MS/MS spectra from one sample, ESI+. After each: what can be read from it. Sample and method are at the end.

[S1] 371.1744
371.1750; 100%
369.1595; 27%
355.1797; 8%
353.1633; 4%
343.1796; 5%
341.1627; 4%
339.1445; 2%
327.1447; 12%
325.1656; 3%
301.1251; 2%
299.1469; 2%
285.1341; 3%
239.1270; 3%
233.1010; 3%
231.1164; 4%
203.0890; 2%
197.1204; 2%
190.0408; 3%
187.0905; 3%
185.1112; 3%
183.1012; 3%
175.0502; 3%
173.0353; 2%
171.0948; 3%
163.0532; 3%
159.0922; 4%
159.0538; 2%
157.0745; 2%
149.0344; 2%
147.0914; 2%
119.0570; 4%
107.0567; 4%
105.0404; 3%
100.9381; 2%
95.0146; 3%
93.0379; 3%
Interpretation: Neutral losses: H2O to 353.1633, CO to 343.1796, CH2O to 341.1627. Low-mass fragments fit 147.0914 C9H11N2+. Eluted at 2.6 min.

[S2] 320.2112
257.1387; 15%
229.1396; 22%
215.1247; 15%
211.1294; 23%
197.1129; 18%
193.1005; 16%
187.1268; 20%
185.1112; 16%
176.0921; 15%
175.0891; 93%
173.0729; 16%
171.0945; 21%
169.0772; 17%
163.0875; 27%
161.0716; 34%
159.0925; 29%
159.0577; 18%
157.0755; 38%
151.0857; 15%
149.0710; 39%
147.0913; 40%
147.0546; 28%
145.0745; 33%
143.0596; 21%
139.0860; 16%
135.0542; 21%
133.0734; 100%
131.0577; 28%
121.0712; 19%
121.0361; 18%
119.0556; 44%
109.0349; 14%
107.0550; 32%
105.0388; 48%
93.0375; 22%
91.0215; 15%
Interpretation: Low-mass fragments fit 147.0913 C9H11N2+. Eluted at 2.6 min.

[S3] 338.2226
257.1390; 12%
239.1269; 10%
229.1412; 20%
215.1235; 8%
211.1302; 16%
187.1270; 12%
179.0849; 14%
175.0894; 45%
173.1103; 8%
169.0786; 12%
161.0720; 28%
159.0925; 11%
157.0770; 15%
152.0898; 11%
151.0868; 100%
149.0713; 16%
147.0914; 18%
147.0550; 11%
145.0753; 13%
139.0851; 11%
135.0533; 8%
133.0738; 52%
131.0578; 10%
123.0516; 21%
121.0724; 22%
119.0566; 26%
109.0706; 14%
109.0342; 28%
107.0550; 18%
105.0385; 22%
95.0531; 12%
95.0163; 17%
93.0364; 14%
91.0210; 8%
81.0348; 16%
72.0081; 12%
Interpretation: Low-mass fragments fit 151.0868 C8H11N2O+, 147.0914 C9H11N2+, 72.0081 C2H2NO2+. Eluted at 2.6 min.

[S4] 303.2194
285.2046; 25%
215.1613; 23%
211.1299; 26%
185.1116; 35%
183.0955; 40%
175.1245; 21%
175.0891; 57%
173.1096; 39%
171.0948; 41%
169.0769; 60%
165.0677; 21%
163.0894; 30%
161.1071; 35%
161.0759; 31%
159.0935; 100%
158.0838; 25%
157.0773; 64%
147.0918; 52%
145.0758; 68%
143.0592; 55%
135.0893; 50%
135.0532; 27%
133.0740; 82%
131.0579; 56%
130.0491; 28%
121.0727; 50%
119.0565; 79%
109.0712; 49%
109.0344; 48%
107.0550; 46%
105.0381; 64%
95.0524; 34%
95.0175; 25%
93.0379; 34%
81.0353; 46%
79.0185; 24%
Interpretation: Low-mass fragments fit 161.1071 C10H13N2+, 147.0918 C9H11N2+, 145.0758 C9H9N2+. Eluted at 2.7 min.

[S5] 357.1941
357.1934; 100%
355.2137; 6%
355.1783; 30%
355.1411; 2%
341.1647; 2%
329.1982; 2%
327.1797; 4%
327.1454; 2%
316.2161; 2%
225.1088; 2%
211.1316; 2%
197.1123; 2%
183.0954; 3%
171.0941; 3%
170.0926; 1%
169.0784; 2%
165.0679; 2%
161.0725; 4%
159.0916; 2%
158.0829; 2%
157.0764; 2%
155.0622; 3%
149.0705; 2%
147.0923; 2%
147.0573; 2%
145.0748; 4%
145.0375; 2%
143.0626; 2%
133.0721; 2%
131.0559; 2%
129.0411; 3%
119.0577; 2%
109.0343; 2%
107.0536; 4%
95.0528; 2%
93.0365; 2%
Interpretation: Ranked ion formulas (unconfirmed): C17H30N2O4P+ (score 0.59, explains 37%). If right, neutral C17H29N2O4P, [M+H]+. Under C17H30N2O4P+: main product ions: 329.1982 C16H30N2O3P+, 165.0679 C6H14O3P+, 149.0705 C8H9N2O+. Eluted at 2.8 min.

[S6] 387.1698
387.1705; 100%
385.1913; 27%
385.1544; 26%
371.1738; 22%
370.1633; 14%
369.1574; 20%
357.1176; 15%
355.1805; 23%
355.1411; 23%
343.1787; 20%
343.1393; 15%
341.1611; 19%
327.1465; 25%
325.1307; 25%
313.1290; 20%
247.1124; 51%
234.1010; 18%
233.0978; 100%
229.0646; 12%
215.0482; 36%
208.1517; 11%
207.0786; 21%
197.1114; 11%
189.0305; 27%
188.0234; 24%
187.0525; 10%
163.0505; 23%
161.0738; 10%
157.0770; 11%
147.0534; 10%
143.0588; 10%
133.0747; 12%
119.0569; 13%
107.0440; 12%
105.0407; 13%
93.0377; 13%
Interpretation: Reads as metal adduct ion. Eluted at 3.0 min.

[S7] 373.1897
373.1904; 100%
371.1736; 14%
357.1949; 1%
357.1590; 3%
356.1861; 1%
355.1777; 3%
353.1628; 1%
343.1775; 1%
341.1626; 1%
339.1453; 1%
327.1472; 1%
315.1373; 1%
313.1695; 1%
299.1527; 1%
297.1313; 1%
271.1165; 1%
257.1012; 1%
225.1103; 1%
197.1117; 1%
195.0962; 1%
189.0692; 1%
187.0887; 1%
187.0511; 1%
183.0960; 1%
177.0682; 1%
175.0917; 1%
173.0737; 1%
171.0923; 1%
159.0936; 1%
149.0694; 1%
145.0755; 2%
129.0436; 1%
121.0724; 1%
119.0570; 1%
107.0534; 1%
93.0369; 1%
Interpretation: Neutral losses: H2O to 355.1777. Low-mass fragments fit 171.0923 C11H11N2+, 145.0755 C9H9N2+. Eluted at 3.0 min.

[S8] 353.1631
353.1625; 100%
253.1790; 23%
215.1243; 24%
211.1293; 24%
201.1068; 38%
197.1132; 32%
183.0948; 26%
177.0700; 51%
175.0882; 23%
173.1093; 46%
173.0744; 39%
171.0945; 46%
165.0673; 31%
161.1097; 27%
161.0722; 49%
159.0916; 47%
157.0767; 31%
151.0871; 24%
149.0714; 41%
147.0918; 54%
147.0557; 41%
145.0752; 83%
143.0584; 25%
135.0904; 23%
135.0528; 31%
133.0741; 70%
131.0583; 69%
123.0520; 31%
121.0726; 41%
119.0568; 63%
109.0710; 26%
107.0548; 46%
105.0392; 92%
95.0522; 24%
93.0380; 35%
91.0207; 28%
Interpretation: Low-mass fragments fit 151.0871 C8H11N2O+, 147.0918 C9H11N2+. Eluted at 3.1 min.

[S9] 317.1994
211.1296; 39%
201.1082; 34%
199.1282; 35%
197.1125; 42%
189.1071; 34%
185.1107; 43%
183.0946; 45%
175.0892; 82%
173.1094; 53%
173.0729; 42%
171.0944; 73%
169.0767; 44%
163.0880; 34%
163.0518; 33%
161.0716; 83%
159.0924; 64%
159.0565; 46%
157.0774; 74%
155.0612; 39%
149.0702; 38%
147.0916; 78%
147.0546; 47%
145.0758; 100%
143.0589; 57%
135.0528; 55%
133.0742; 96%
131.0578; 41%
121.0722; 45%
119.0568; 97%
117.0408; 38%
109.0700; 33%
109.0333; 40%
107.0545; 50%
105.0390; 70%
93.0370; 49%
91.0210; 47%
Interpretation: Low-mass fragments fit 147.0916 C9H11N2+, 145.0758 C9H9N2+. Eluted at 3.1 min.

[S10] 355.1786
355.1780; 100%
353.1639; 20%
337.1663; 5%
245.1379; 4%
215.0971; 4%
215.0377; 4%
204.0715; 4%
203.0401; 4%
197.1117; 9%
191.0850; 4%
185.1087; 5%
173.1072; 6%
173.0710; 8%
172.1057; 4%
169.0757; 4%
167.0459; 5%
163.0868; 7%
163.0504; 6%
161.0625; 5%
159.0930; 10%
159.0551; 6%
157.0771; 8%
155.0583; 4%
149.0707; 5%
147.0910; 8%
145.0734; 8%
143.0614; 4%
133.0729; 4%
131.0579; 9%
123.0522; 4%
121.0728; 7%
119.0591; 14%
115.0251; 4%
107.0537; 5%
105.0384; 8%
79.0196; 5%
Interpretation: Neutral losses: H2O to 337.1663. Low-mass fragments fit 173.1072 C11H13N2+. Eluted at 3.1 min.

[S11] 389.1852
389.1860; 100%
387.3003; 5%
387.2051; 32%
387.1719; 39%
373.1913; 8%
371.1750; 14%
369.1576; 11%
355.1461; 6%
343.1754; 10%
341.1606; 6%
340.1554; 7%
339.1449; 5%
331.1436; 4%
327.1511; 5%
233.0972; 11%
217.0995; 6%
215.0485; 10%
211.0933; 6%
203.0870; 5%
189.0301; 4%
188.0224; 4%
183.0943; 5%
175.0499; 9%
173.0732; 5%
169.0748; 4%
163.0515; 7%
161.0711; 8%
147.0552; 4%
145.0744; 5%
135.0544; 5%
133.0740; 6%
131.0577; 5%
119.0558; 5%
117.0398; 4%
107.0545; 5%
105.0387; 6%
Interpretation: Neutral losses: H2O to 371.1750. Eluted at 3.1 min.

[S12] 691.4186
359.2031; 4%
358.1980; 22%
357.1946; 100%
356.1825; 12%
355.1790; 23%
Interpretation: Ranked ion formulas (unconfirmed): C37H59N2O10+ (score 0.09, explains 100%). Eluted at 3.3 min.

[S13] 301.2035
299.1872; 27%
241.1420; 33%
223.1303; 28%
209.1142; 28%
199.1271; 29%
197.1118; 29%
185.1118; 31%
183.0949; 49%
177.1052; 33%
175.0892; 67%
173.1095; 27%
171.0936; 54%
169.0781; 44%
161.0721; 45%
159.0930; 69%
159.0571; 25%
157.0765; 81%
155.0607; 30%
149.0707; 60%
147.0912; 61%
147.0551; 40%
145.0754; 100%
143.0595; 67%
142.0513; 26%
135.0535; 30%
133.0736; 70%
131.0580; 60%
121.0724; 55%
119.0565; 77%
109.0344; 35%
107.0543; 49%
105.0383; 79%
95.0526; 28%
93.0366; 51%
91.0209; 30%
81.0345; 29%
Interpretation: Low-mass fragments fit 155.0607 C10H7N2+, 147.0912 C9H11N2+. Eluted at 3.3 min.

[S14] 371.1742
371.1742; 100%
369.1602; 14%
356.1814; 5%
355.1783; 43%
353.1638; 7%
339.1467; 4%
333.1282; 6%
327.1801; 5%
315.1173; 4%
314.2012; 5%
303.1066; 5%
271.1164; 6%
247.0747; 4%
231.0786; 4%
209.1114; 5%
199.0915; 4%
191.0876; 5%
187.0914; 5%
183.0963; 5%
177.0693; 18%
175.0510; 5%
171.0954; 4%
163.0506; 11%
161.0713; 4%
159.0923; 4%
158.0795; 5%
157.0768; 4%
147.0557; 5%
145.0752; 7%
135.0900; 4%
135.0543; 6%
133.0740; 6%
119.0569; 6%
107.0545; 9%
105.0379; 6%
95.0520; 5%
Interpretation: Neutral losses: H2O to 353.1638, CH4O to 339.1467. Eluted at 3.4 min.

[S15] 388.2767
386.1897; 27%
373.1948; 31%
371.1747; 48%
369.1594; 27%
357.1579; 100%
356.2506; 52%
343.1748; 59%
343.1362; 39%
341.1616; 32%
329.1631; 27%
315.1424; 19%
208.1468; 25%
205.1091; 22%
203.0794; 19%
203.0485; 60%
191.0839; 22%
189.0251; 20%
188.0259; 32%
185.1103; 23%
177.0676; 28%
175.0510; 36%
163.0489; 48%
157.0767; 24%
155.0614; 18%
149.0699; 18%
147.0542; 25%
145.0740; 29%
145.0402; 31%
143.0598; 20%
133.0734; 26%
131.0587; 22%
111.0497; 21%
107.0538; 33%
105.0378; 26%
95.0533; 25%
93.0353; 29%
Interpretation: Neutral losses: CH4O to 356.2506. Low-mass fragments fit 143.0598 C9H7N2+. Eluted at 3.4 min.

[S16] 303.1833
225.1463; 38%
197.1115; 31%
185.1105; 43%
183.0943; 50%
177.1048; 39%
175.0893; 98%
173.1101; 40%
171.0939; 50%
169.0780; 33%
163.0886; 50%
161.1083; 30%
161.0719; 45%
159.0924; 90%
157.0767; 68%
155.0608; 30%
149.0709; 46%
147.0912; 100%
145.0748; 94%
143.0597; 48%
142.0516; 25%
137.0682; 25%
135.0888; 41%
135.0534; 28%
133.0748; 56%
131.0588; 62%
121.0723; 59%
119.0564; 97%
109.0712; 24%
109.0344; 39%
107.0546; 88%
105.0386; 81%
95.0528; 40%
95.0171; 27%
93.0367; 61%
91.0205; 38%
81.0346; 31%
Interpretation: Low-mass fragments fit 155.0608 C10H7N2+, 147.0912 C9H11N2+. Eluted at 3.5 min.

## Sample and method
Organism: Sarcophyton glaucum
MS platform: maXis
Sample: material: soft coral, dried; method: C18 reverse phase, ESI positive, maXis; setting: marine, 5-30 m depth; extract: dichloromethane-methanol (1:1)
Dataset: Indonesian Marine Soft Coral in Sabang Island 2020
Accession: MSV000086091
